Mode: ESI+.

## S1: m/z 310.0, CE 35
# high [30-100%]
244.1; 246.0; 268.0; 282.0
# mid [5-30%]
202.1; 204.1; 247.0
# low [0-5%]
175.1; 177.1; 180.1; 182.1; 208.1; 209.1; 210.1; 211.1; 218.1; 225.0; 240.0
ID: Reads as inorganic or metal-containing ion. A better scan would help confirm this. Confidence 0.78. Retention 4.8 min.

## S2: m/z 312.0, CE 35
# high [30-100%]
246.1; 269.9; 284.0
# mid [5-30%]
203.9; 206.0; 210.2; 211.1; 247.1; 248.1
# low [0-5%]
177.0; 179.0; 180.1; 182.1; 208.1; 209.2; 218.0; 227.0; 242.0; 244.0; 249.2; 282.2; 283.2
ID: Reads as inorganic or metal-containing ion. A better scan would help confirm this. Confidence 0.78. Retention 4.8 min.

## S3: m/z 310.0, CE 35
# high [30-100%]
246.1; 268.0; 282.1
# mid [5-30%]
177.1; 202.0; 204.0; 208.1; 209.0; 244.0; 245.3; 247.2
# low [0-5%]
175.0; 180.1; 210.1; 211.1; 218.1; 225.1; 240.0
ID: Reads as inorganic or metal-containing ion. A better scan would help confirm this. Confidence 0.78. Retention 4.8 min.

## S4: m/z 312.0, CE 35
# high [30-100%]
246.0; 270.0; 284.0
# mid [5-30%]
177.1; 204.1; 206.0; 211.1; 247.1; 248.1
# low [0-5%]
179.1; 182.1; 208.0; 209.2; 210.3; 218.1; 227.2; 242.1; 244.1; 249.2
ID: Reads as inorganic or metal-containing ion. A better scan would help confirm this. Confidence 0.78. Retention 4.8 min.

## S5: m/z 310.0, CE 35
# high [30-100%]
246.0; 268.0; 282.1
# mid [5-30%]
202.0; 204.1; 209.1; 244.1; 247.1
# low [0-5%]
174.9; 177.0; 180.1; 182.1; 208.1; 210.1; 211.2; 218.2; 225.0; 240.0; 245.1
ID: Reads as inorganic or metal-containing ion. A better scan would help confirm this. Confidence 0.78. Retention 4.8 min.

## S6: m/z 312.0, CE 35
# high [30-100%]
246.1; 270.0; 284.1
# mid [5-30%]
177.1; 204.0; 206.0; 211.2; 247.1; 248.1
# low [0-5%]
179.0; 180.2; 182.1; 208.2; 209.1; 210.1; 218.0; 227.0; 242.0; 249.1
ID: Reads as inorganic or metal-containing ion. A better scan would help confirm this. Confidence 0.78. Retention 4.8 min.

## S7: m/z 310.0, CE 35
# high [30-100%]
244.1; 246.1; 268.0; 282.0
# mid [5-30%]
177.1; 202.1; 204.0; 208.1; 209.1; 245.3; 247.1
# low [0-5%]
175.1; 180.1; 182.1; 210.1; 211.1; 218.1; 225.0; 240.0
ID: Reads as inorganic or metal-containing ion. A better scan would help confirm this. Confidence 0.78. Retention 4.8 min.

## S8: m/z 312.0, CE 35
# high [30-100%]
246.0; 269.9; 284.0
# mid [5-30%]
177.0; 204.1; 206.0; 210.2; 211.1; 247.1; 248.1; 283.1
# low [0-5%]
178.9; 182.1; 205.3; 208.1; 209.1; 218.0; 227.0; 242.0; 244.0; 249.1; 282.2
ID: Reads as inorganic or metal-containing ion. A better scan would help confirm this. Confidence 0.78. Retention 4.8 min.

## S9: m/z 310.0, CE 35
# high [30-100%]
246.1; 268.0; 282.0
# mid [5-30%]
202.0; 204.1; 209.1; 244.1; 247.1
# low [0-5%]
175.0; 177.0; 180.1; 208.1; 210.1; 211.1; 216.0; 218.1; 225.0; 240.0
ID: Reads as inorganic or metal-containing ion. A better scan would help confirm this. Confidence 0.78. Retention 4.9 min.

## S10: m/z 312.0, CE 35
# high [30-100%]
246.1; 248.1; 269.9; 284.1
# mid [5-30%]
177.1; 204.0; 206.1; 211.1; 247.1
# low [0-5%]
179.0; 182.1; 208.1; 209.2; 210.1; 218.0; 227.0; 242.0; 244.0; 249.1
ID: Reads as inorganic or metal-containing ion. A better scan would help confirm this. Confidence 0.78. Retention 4.9 min.

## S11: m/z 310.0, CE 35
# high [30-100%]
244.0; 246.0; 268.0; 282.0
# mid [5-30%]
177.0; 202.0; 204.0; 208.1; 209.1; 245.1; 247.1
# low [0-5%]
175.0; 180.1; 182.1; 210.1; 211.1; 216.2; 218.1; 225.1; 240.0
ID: Reads as inorganic or metal-containing ion. A better scan would help confirm this. Confidence 0.78. Retention 4.9 min.

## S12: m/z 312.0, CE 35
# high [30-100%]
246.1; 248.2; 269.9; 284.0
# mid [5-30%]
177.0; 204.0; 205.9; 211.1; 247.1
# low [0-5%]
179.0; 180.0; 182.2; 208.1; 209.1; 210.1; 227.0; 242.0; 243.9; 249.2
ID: Reads as inorganic or metal-containing ion. A better scan would help confirm this. Confidence 0.78. Retention 4.9 min.

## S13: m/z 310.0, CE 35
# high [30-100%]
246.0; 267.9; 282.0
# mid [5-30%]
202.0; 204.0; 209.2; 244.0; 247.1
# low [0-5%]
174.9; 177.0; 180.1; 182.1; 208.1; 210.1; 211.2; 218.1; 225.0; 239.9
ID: Reads as inorganic or metal-containing ion. A better scan would help confirm this. Confidence 0.78. Retention 4.9 min.

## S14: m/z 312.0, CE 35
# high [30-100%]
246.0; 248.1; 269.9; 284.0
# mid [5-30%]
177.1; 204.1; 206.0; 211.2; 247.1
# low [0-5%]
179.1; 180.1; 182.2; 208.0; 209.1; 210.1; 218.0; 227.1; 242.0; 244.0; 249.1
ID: Reads as inorganic or metal-containing ion. A better scan would help confirm this. Confidence 0.78. Retention 4.9 min.

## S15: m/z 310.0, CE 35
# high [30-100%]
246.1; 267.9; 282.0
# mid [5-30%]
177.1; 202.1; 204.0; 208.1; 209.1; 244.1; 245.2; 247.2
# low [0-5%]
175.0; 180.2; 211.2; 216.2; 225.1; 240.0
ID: Reads as inorganic or metal-containing ion. A better scan would help confirm this. Confidence 0.78. Retention 4.9 min.

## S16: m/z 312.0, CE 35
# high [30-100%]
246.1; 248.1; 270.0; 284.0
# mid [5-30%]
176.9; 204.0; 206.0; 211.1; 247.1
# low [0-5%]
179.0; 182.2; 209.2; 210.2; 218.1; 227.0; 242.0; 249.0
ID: Reads as inorganic or metal-containing ion. A better scan would help confirm this. Confidence 0.78. Retention 5.0 min.

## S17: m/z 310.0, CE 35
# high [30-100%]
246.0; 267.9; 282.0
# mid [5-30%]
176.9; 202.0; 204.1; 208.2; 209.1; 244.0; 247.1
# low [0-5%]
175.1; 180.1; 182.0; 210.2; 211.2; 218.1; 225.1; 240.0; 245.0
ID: Reads as inorganic or metal-containing ion. A better scan would help confirm this. Confidence 0.78. Retention 5.0 min.

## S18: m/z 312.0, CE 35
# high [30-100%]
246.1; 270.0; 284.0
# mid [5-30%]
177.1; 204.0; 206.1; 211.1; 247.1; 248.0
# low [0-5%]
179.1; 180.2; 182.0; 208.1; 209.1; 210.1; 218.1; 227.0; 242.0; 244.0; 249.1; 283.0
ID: Reads as inorganic or metal-containing ion. A better scan would help confirm this. Confidence 0.78. Retention 5.0 min.

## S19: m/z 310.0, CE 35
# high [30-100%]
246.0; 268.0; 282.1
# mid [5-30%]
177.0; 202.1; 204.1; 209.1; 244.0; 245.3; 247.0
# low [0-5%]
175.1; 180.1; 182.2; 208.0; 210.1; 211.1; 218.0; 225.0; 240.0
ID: Reads as inorganic or metal-containing ion. A better scan would help confirm this. Confidence 0.78. Retention 5.0 min.

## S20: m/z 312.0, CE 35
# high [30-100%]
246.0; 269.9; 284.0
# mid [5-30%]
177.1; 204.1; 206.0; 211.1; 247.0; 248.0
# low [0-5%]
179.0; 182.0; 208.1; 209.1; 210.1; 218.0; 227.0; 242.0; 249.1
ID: Reads as inorganic or metal-containing ion. A better scan would help confirm this. Confidence 0.78. Retention 5.0 min.

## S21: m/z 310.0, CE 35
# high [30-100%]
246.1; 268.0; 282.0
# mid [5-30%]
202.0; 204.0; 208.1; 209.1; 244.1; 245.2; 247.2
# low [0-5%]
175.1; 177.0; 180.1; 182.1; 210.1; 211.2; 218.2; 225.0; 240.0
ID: Reads as inorganic or metal-containing ion. A better scan would help confirm this. Confidence 0.78. Retention 5.0 min.

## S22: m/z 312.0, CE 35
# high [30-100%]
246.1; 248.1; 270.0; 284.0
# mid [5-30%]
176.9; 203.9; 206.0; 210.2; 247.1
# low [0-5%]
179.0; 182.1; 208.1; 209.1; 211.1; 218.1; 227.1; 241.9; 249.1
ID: Reads as inorganic or metal-containing ion. A better scan would help confirm this. Confidence 0.78. Retention 5.0 min.

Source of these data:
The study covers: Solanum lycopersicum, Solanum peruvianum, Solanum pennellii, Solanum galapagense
Acquired on: LTQ-FT (Thermo Fisher Scientific)
Sample: tissue: fruit; cultivar: Micro-Tom; organism: Solanum lycopersicum
Study: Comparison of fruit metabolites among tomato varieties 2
